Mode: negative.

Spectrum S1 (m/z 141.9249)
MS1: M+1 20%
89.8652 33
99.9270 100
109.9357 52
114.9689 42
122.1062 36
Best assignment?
Likely inorganic or metal-containing ion. Observed at 0.4 min. CE 53.

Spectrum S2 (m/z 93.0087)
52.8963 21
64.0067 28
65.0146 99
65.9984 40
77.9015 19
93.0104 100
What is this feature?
Neutral losses: HCN to 65.9984, CO to 65.0146. Observed at 0.6 min. CE 53.

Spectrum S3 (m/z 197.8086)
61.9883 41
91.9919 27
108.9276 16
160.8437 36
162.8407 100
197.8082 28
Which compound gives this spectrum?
Likely inorganic or metal-containing ion. Observed at 0.6 min. CE 53.

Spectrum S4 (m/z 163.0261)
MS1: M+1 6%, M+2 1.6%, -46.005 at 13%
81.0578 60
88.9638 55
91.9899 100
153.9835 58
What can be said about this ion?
Ion formula probably C6H3N4O2-. Some main peaks are unassigned, so the spectrum may be mixed. Observed at 1.7 min. CE 53.

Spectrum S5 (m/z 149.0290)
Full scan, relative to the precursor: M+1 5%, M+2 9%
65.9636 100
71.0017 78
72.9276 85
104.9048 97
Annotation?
Likely inorganic or metal-containing ion. Observed at 1.4 min. CE 53.

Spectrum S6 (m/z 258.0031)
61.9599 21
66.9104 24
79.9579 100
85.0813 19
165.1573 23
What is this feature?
Likely inorganic or metal-containing ion. Observed at 1.5 min. CE 53.

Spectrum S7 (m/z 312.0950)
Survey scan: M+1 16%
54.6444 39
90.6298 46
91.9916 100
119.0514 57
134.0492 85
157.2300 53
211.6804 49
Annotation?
Ion formula probably C11H14N5O6-. This scan alone may not settle the call. Observed at 0.4 min. CE 53.

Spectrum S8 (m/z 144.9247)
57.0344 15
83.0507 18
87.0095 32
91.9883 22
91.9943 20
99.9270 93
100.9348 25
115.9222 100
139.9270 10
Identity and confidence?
Likely inorganic or metal-containing ion. The spectrum may be mixed. Observed at 1.4 min. CE 53.

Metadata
Acquired on: Thermo Q Exactive Orbitrap
Study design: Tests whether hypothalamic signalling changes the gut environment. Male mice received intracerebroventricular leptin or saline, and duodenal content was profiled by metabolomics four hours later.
Sample: run type: pooled QC; chromatography: HILIC; Merck SeQuant ZIC-HILIC (150 x 2.1 mm, 5 µm); treatment group: Quality Control; sample source: Quality Control
Data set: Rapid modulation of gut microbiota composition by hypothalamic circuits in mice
